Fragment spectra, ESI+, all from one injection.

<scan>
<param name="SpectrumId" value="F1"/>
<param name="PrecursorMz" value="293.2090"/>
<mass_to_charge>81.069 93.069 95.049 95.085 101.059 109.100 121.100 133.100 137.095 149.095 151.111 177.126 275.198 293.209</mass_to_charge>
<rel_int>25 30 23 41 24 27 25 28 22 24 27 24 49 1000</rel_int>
<ion>"C6H9+" "C7H9+" "C6H7O+" "C7H11+" "C5H9O2+" "C8H13+" "C9H13+" "C10H13+" "C9H13O+" "C10H13O+" "C10H15O+" "C12H17O+" "C18H27O2+ (H2O lost)" "precursor"</ion>
</scan>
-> Tentative composition C18H29O3+. (p = 0.70). Elutes at 1.5 min. CE 27.

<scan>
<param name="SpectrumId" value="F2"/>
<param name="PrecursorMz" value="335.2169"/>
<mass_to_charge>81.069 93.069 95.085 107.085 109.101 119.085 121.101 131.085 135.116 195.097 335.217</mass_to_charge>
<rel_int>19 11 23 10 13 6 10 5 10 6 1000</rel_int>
<ion>"C6H9+" "C7H9+" "C7H11+" "C8H11+" "C8H13+" "C9H11+" "C9H13+" "C10H11+" "C10H15+" "C9H16NaO3+" "precursor"</ion>
</scan>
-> Tentative composition C18H32NaO4+. (p = 0.65). Elutes at 1.5 min. CE 27.

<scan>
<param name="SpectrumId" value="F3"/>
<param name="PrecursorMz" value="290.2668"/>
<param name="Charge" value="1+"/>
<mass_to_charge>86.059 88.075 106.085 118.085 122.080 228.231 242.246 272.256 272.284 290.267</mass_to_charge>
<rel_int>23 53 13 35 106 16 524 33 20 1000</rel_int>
<ion>"C4H8NO+" "C4H10NO+" "" "C5H12NO2+" "C4H12NO3+" "" "C15H32NO+ (CH4O2 lost)" "C16H34NO2+ (H2O lost)" "" "precursor"</ion>
</scan>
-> Ion C16H36NO3+, likely [M+H]+ of C16H35NO3; structure open. (p = 0.79). Elutes at 1.5 min. CE 27.
Candidates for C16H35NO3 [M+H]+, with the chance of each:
N,N-bis(2-hydroxyethyl)dodecan-1-amine oxide, CCCCCCCCCCCC[N+]([O-])(CCO)CCO 0.46
other 0.54

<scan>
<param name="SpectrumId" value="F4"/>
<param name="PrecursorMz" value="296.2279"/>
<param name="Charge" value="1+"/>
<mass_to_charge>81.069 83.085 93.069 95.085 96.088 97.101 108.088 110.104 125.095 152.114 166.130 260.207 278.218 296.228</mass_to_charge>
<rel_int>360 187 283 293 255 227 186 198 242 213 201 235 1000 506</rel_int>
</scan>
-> Tentative composition C18H31O3+. What was isolated is the M+1 isotope of that ion. Elutes at 1.5 min. CE 27.

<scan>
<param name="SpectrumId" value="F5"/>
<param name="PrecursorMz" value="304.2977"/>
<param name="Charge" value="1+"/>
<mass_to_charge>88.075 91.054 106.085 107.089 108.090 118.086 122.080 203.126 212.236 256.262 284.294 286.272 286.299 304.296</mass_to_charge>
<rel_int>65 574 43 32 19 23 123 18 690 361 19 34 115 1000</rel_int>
<ion>"" "C7H7+" "" "" "" "" "" "" "C14H30N+ (C7H8 lost)" "" "" "" "" "precursor"</ion>
</scan>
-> Tentative composition C21H38N+. This scan alone may not settle the call. (p = 0.89). Elutes at 1.5 min. CE 27.

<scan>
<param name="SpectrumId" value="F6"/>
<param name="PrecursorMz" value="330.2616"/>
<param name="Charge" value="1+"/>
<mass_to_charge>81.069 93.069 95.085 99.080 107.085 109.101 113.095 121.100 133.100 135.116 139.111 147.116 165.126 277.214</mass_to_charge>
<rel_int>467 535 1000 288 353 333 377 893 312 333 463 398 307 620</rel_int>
<ion>"C6H9+" "C7H9+" "C7H11+" "C6H11O+" "C8H11+" "C8H13+" "C7H13O+" "C9H13+" "C10H13+" "C10H15+" "C9H15O+" "C11H15+" "C11H17O+" "C18H29O2+ (2 H2O + NH3 lost)"</ion>
</scan>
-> Tentative composition C18H36NO4+. This ion alone may not settle the call. (p = 0.88). Elutes at 1.5 min. CE 27.

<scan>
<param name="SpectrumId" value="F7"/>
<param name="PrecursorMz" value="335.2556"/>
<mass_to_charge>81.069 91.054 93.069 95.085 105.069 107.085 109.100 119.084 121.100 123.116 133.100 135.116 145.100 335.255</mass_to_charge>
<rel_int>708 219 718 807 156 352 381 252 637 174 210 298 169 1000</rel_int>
<ion>"C6H9+" "C7H7+" "C7H9+" "C7H11+" "C8H9+" "C8H11+" "C8H13+" "C9H11+" "C9H13+" "C9H15+" "C10H13+" "C10H15+" "C11H13+" "precursor"</ion>
</scan>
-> A weak lead: MG 18:3, C21H36O4, [M+H-H2O]+. (p = 0.68) The spectrum may be mixed. Elutes at 1.5 min. CE 27.

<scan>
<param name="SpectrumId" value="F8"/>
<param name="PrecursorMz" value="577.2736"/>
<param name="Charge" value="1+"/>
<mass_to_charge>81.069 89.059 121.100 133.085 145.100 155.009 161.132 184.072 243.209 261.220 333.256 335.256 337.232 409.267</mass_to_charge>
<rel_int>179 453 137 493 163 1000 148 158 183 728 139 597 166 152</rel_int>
<ion>"C6H9+" "C4H9O2+" "C9H13+" "C6H13O3+" "C11H13+" "C3H8O5P+" "C12H17+" "" "C18H27+" "C18H29O+" "" "C21H35O3+" "" "C20H42O6P+"</ion>
</scan>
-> Tentative composition C27H46O11P+. This scan alone may not settle the call. (p = 0.77). Elutes at 1.5 min. CE 27.

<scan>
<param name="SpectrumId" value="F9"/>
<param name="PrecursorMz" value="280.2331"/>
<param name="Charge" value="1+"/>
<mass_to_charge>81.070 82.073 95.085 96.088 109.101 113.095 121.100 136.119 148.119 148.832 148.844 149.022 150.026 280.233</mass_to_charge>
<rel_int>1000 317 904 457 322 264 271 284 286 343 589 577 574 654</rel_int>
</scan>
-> Tentative composition C18H31O2+. What was isolated is the M+1 isotope of that ion. Elutes at 1.5 min. CE 27.

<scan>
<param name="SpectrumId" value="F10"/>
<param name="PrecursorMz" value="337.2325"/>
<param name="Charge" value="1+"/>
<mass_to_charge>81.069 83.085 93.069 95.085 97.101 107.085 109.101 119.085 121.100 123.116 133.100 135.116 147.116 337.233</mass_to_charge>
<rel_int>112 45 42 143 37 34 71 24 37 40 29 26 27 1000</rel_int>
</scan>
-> Small ions: 147.116 C11H15+, 135.116 C10H15+, 133.100 C10H13+, 123.116 C9H15+, 121.100 C9H13+, 119.085 C9H11+, 109.101 C8H13+, 107.085 C8H11+, 97.101 C7H13+, 95.085 C7H11+, 93.069 C7H9+, 83.085 C6H11+, 81.069 C6H9+. No confident formula. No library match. Elutes at 1.6 min. CE 27.

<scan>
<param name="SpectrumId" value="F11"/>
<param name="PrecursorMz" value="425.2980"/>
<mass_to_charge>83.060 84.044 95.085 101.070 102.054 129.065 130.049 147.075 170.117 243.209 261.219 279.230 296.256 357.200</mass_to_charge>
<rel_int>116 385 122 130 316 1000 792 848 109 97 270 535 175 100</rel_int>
<ion>"C4H7N2+" "C4H6NO+" "C7H11+" "C4H9N2O+" "C4H8NO2+" "C5H9N2O2+" "C5H8NO3+" "C5H11N2O3+" "C9H16NO2+" "C18H27+" "C18H29O+" "C18H31O2+" "C18H34NO2+" ""</ion>
</scan>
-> Ion C23H41N2O5+, likely [M+H]+ of C23H40N2O5; structure open. Class: Carboxylic acids and derivatives. This scan alone may not settle the call. (p = 0.73). Elutes at 1.6 min. CE 27.

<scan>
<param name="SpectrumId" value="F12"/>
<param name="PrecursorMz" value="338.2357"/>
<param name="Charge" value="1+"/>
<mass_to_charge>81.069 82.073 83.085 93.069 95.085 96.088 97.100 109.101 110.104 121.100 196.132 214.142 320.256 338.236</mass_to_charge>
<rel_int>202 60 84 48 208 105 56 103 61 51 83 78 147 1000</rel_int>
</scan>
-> Small ions: 109.101 C8H13+, 97.100 C7H13+, 95.085 C7H11+, 93.069 C7H9+, 83.085 C6H11+, 81.069 C6H9+. No confident formula. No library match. The spectrum may be mixed. Elutes at 1.6 min. CE 27.

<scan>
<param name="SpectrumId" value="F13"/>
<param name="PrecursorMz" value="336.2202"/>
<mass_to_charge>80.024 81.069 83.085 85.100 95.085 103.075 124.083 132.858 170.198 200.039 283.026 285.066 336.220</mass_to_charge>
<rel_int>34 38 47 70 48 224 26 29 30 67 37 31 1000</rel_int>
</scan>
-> Small ions: 95.085 C7H11+, 85.100 C6H13+, 83.085 C6H11+, 81.069 C6H9+. Ranked ion formulas (unconfirmed): C16H34NO4S+ 0.19. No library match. Elutes at 1.6 min. CE 27.

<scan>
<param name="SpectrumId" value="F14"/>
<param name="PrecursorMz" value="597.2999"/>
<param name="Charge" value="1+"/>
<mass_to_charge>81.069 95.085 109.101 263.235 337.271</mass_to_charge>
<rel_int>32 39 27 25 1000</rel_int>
<ion>"" "" "" "" "C21H37O3+"</ion>
</scan>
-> Likely the lipid LPI 18:2 (C27H49O12P, [M+H]+). (p = 0.73). Elutes at 1.6 min. CE 27.

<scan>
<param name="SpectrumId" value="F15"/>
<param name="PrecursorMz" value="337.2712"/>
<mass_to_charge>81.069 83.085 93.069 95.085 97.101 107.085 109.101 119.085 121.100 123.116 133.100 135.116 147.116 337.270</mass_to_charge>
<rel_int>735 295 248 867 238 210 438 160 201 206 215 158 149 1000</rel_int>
<ion>"C6H9+" "C6H11+" "C7H9+" "C7H11+" "C7H13+" "C8H11+" "C8H13+" "C9H11+" "C9H13+" "C9H15+" "C10H13+" "C10H15+" "C11H15+" "precursor"</ion>
</scan>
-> A weak lead: MG 18:2, C21H38O4, [M+H-H2O]+. (p = 0.50). Elutes at 1.6 min. CE 27.

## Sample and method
Species: Helicoverpa armigera
Instrument: Thermo Fusion Tribrid Orbitrap
Material: whole larvae
Treatment: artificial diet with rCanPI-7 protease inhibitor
Time: early response (0.5-6 h)
Method: positive mode
Medium: artificial diet
This injection: sample source: Early
Study: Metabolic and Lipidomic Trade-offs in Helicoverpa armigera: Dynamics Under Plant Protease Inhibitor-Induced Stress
